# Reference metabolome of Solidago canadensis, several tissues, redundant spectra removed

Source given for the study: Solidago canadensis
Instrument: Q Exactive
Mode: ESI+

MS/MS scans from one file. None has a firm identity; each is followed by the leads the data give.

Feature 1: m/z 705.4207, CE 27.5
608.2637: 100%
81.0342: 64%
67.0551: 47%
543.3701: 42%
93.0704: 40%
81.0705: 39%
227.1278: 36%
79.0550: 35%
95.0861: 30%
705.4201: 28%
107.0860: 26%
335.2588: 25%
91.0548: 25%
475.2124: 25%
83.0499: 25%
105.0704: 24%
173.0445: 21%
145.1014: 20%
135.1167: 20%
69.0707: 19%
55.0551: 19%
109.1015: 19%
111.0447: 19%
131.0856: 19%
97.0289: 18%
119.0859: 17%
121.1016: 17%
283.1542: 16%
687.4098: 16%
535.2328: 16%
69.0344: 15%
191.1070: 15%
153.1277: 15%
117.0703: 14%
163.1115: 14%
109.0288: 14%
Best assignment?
Precursor loses H2O to 687.4098, C6H10O5 to 543.3701. Small ions: 153.1277 C10H17O+, 145.1014 C11H13+, 135.1167 C10H15+, 131.0856 C10H11+, 121.1016 C9H13+, 119.0859 C9H11+, 117.0703 C9H9+, 111.0447 C6H7O2+, 109.1015 C8H13+, 109.0288 C6H5O2+, 107.0860 C8H11+, 105.0704 C8H9+, 97.0289 C5H5O2+, 95.0861 C7H11+, 93.0704 C7H9+, 91.0548 C7H7+, 83.0499 C5H7O+, 81.0705 C6H9+, 81.0342 C5H5O+, 79.0550 C6H7+. Often a marker: 91.0548 (benzyl or tropylium); isomers are possible. No confident formula. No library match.

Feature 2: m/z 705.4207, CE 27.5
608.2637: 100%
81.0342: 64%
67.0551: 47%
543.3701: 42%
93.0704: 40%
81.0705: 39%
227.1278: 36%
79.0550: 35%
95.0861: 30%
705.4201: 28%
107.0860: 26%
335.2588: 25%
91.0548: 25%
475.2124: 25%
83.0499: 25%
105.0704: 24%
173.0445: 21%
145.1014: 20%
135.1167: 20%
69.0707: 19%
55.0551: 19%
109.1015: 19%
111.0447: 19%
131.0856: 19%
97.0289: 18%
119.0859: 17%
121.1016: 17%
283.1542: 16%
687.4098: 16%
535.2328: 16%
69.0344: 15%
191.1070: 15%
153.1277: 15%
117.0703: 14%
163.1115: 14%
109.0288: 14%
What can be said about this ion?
Precursor loses H2O to 687.4098, C6H10O5 to 543.3701. Small ions: 153.1277 C10H17O+, 145.1014 C11H13+, 135.1167 C10H15+, 131.0856 C10H11+, 121.1016 C9H13+, 119.0859 C9H11+, 117.0703 C9H9+, 111.0447 C6H7O2+, 109.1015 C8H13+, 109.0288 C6H5O2+, 107.0860 C8H11+, 105.0704 C8H9+, 97.0289 C5H5O2+, 95.0861 C7H11+, 93.0704 C7H9+, 91.0548 C7H7+, 83.0499 C5H7O+, 81.0705 C6H9+, 81.0342 C5H5O+, 79.0550 C6H7+. Often a marker: 91.0548 (benzyl or tropylium); isomers are possible. No confident formula. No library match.

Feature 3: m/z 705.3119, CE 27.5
109.0288: 100% (C6H5O2+)
127.0393: 82% (C6H7O3+)
125.0964: 79% (C8H13O+)
225.1122: 44% (C12H17O4+)
119.0859: 43% (C9H11+)
153.0183: 34% (C7H5O4+)
133.1014: 31% (C10H13+)
217.0497: 28% (C12H9O4+)
207.1016: 27% (C12H15O3+)
165.0912: 27% (C10H13O2+)
161.0962: 26% (C11H13O+)
391.2113: 25% (C22H31O6+)
81.0342: 24% (C5H5O+)
105.0704: 24% (C8H9+)
97.0290: 23% (C5H5O2+)
457.2228: 21% (C26H33O7+)
235.0601: 20% (C12H11O5+)
179.1069: 19% (C11H15O2+)
107.0860: 19% (C8H11+)
189.0911: 19% (C12H13O2+)
213.1119: 19% (C11H17O4+)
147.0806: 17% (C10H11O+)
475.2332: 17% (C26H35O8+)
167.0703: 16% (C9H11O3+)
195.0288: 16% (C9H7O5+)
93.0705: 15% (C7H9+)
267.1228: 15% (C14H19O5+)
349.2015: 15% (C20H29O5+)
121.1015: 14% (C9H13+)
123.0808: 14% (C8H11O+)
331.1905: 13% (C20H27O4+)
69.0343: 13% (C4H5O+)
91.0548: 11% (C7H7+)
81.0707: 11% (C6H9+)
195.0652: 11% (C10H11O4+)
95.0861: 10% (C7H11+)
What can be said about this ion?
Ion formula probably C36H49O14+.

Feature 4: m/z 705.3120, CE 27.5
109.0288: 100% (C6H5O2+)
125.0963: 70% (C8H13O+)
127.0392: 67% (C6H7O3+)
225.1122: 43% (C12H17O4+)
119.0858: 33% (C9H11+)
133.1013: 29% (C10H13+)
457.2224: 25% (C26H33O7+)
207.1017: 23% (C12H15O3+)
165.0911: 20% (C10H13O2+)
161.0963: 20% (C11H13O+)
97.0289: 19% (C5H5O2+)
81.0342: 19% (C5H5O+)
475.2330: 17% (C26H35O8+)
147.0805: 16% (C10H11O+)
179.1067: 16% (C11H15O2+)
349.2010: 15% (C20H29O5+)
189.0910: 15% (C12H13O2+)
105.0703: 15% (C8H9+)
331.1904: 14% (C20H27O4+)
107.0860: 13% (C8H11+)
121.1015: 11% (C9H13+)
123.0807: 10% (C8H11O+)
93.0704: 10% (C7H9+)
351.1434: 9% (C18H23O7+)
69.0343: 9% (C4H5O+)
391.2112: 8% (C22H31O6+)
91.0548: 8% (C7H7+)
145.0497: 7% (C6H9O4+)
81.0706: 6% (C6H9+)
333.1338: 6% (C18H21O6+)
95.0862: 6% (C7H11+)
109.0651: 6% (C7H9O+)
111.0809: 5% (C7H11O+)
267.1226: 5% (C14H19O5+)
143.0858: 5% (C11H11+)
137.0961: 4% (C9H13O+)
What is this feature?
Ion formula probably C36H49O14+.

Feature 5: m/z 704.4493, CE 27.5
184.0733: 100% (C5H15NO4P+)
86.0970: 30% (C5H12N+)
125.0000: 18% (C2H6O4P+)
704.4501: 8% (C36H67NO10P+ (precursor))
60.0816: 6% (C3H10N+)
What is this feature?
Tentatively the lipid PC 28:3;O2 (C36H66NO10P, [M+H]+).

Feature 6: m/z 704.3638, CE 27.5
193.0860: 100% (C11H13O3+)
161.0597: 97% (C10H9O2+)
105.0703: 55% (C8H9+)
133.0649: 50% (C9H9O+)
119.0857: 10% (C9H11+)
225.1120: 10% (C12H17O4+)
127.0391: 10% (C6H7O3+)
115.0545: 9% (C9H7+)
133.1012: 9% (C10H13+)
199.1116: 8% (C14H15O+)
109.1015: 7% (C8H13+)
79.0549: 7% (C6H7+)
107.0859: 7% (C8H11+)
91.0547: 7% (C7H7+)
93.0704: 7% (C7H9+)
161.0956: 7% (C11H13O+)
441.2278: 6% (C26H33O6+)
147.0804: 6% (C10H11O+)
165.0910: 5% (C10H13O2+)
97.0289: 5% (C5H5O2+)
109.0288: 5% (C6H5O2+)
103.0546: 5% (C8H7+)
135.0804: 5% (C9H11O+)
207.1016: 5% (C12H15O3+)
315.1953: 4% (C20H27O3+)
217.1225: 4% (C14H17O2+)
179.1066: 4% (C11H15O2+)
Best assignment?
Likely formula C37H50O12 ([M+NH4]+, ion C37H54NO12+).

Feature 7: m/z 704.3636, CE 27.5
193.0861: 100% (C11H13O3+)
161.0599: 98% (C10H9O2+)
133.0650: 54% (C9H9O+)
105.0703: 53% (C8H9+)
127.0391: 11% (C6H7O3+)
119.0859: 10% (C9H11+)
225.1122: 10% (C12H17O4+)
115.0544: 8% (C9H7+)
133.1013: 8% (C10H13+)
109.1016: 6% (C8H13+)
199.1120: 6% (C14H15O+)
93.0705: 6% (C7H9+)
107.0860: 6% (C8H11+)
441.2288: 6% (C26H33O6+)
79.0550: 6% (C6H7+)
161.0959: 6% (C11H13O+)
91.0549: 5% (C7H7+)
315.1960: 5% (C20H27O3+)
97.0289: 5% (C5H5O2+)
147.0806: 5% (C10H11O+)
109.0289: 5% (C6H5O2+)
165.0914: 5% (C10H13O2+)
207.1018: 5% (C12H15O3+)
111.0443: 5% (C6H7O2+)
121.1014: 5% (C9H13+)
81.0342: 4% (C5H5O+)
Best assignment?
Likely formula C37H50O12 ([M+NH4]+, ion C37H54NO12+).

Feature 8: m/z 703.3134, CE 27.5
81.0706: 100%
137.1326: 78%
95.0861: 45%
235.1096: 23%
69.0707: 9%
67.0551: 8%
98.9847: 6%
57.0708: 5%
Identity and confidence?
Small ions: 137.1326 C10H17+, 95.0861 C7H11+, 81.0706 C6H9+. Formula candidates: C26H56O19P+ 0.15. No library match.

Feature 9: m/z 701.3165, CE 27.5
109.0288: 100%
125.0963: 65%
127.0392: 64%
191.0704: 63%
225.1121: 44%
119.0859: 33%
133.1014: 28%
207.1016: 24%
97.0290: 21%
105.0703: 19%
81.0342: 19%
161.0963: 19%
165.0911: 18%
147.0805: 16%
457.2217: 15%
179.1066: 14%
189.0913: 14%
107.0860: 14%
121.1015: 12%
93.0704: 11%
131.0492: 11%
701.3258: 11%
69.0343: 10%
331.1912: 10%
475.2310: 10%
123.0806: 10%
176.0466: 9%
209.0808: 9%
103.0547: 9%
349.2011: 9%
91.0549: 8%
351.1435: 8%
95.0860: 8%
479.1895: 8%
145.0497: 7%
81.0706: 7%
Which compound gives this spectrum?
Formula candidates: C37H49O13+ 0.79. The first would be C37H48O13 as [M+H]+. If C37H49O13+: fragments: 457.2217 C26H33O7+, 351.1435 C18H23O7+, 349.2011 C20H29O5+, 331.1912 C20H27O4+, 225.1121 C12H17O4+, 209.0808 C11H13O4+, 207.1016 C12H15O3+, 191.0704 C11H11O3+, 189.0913 C12H13O2+, 179.1066 C11H15O2+, 165.0911 C10H13O2+, 161.0963 C11H13O+, 147.0805 C10H11O+, 145.0497 C6H9O4+, 133.1014 C10H13+, 131.0492 C9H7O+, 127.0392 C6H7O3+, 125.0963 C8H13O+, 123.0806 C8H11O+, 121.1015 C9H13+, 119.0859 C9H11+, 109.0288 C6H5O2+, 107.0860 C8H11+, 105.0703 C8H9+, 103.0547 C8H7+, 97.0290 C5H5O2+, 95.0860 C7H11+, 93.0704 C7H9+, 91.0549 C7H7+, 81.0706 C6H9+, 81.0342 C5H5O+, 69.0343 C4H5O+. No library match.

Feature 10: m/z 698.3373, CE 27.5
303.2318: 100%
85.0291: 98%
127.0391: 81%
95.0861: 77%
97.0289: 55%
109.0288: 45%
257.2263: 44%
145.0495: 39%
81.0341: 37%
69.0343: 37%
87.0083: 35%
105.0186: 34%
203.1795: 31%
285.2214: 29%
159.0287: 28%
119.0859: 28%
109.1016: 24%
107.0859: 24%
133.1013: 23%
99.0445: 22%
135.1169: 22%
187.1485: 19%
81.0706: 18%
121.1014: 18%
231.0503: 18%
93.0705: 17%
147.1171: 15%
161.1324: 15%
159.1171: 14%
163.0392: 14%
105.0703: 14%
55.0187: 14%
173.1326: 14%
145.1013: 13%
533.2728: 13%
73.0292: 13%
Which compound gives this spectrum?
Small ions: 173.1326 C13H17+, 161.1324 C12H17+, 159.1171 C12H15+, 147.1171 C11H15+, 145.1013 C11H13+, 135.1169 C10H15+, 133.1013 C10H13+, 127.0391 C6H7O3+, 121.1014 C9H13+, 119.0859 C9H11+, 109.1016 C8H13+, 109.0288 C6H5O2+, 107.0859 C8H11+, 105.0703 C8H9+, 105.0186 C3H5O4+, 99.0445 C5H7O2+, 97.0289 C5H5O2+, 95.0861 C7H11+, 93.0705 C7H9+, 87.0083 C3H3O3+, 85.0291 C4H5O2+, 81.0706 C6H9+, 81.0341 C5H5O+, 73.0292 C3H5O2+, 69.0343 C4H5O+. Formula candidates: C34H52NO14+ 0.39. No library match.

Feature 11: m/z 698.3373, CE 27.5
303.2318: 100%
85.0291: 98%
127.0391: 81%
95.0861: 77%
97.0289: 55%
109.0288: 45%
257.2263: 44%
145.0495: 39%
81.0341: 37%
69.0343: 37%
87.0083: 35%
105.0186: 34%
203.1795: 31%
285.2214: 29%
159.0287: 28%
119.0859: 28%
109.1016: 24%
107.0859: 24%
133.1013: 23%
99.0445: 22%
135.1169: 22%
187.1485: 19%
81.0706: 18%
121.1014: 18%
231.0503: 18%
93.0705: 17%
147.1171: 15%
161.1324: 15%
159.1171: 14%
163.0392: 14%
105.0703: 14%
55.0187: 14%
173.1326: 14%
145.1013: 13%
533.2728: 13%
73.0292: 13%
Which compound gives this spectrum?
Small ions: 173.1326 C13H17+, 161.1324 C12H17+, 159.1171 C12H15+, 147.1171 C11H15+, 145.1013 C11H13+, 135.1169 C10H15+, 133.1013 C10H13+, 127.0391 C6H7O3+, 121.1014 C9H13+, 119.0859 C9H11+, 109.1016 C8H13+, 109.0288 C6H5O2+, 107.0859 C8H11+, 105.0703 C8H9+, 105.0186 C3H5O4+, 99.0445 C5H7O2+, 97.0289 C5H5O2+, 95.0861 C7H11+, 93.0705 C7H9+, 87.0083 C3H3O3+, 85.0291 C4H5O2+, 81.0706 C6H9+, 81.0341 C5H5O+, 73.0292 C3H5O2+, 69.0343 C4H5O+. Formula candidates: C34H52NO14+ 0.39. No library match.

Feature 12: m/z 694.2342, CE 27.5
147.0441: 100% (C9H7O2+)
119.0495: 24% (C8H7O+)
111.0444: 12% (C6H7O2+)
91.0548: 9% (C7H7+)
175.0603: 9% (C7H11O5+)
83.0498: 8% (C5H7O+)
139.0390: 7% (C7H7O3+)
467.1346: 7% (C25H23O9+)
157.0497: 7% (C7H9O4+)
129.0549: 6% (C6H9O3+)
273.0608: 5% (C11H13O8+)
447.1136: 5% (C18H23O13+)
93.0341: 4% (C6H5O+)
Identity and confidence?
Likely formula C32H36O16 ([M+NH4]+, ion C32H40NO16+). Class: Organooxygen compounds.

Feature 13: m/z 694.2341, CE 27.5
147.0441: 100% (C9H7O2+)
119.0495: 21% (C8H7O+)
111.0445: 20% (C6H7O2+)
175.0603: 15% (C7H11O5+)
139.0390: 13% (C7H7O3+)
157.0497: 12% (C7H9O4+)
83.0498: 12% (C5H7O+)
129.0548: 11% (C6H9O3+)
273.0606: 11% (C11H13O8+)
447.1136: 9% (C18H23O13+)
91.0548: 8% (C7H7+)
467.1341: 7% (C25H23O9+)
93.0341: 6% (C6H5O+)
85.0290: 4% (C4H5O2+)
Identity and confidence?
Likely formula C32H36O16 ([M+NH4]+, ion C32H40NO16+). Class: Organooxygen compounds.

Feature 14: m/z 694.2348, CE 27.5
175.0603: 100% (C7H11O5+)
111.0445: 87% (C6H7O2+)
139.0391: 64% (C7H7O3+)
157.0497: 55% (C7H9O4+)
273.0606: 52% (C11H13O8+)
83.0498: 50% (C5H7O+)
129.0548: 47% (C6H9O3+)
93.0341: 31% (C6H5O+)
85.0291: 17% (C4H5O2+)
121.0287: 15% (C7H5O2+)
67.0551: 12% (C5H7+)
69.0343: 9% (C4H5O+)
119.0495: 9% (C8H7O+)
447.1136: 9% (C18H23O13+)
65.0394: 8% (C5H5+)
147.0441: 7% (C9H7O2+)
213.0911: 7% (C14H13O2+)
91.0549: 5% (C7H7+)
95.0497: 5% (C6H7O+)
99.0081: 5% (C4H3O3+)
55.0551: 4% (C4H7+)
485.1447: 4% (C25H25O10+)
Annotation?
Likely formula C32H36O16 ([M+NH4]+, ion C32H40NO16+).

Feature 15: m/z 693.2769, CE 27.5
319.1289: 100% (C16H19N2O5+)
259.1079: 78% (C14H15N2O3+)
301.1184: 64% (C16H17N2O4+)
337.1395: 33% (C16H21N2O6+)
204.0657: 31% (C11H10NO3+)
172.0394: 18% (C10H6NO2+)
214.0864: 9% (C13H12NO2+)
675.2659: 9% (C35H39N4O10+ (loss of H2O))
273.1237: 6% (C15H17N2O3+)
231.1131: 5% (C13H15N2O2+)
203.1179: 5% (C12H15N2O+)
255.1132: 5% (C15H15N2O2+)
186.0914: 4% (C12H12NO+)
357.1446: 4% (C19H21N2O5+)
325.1184: 4% (C18H17N2O4+)
Annotation?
Ion formula probably C35H41N4O11+.
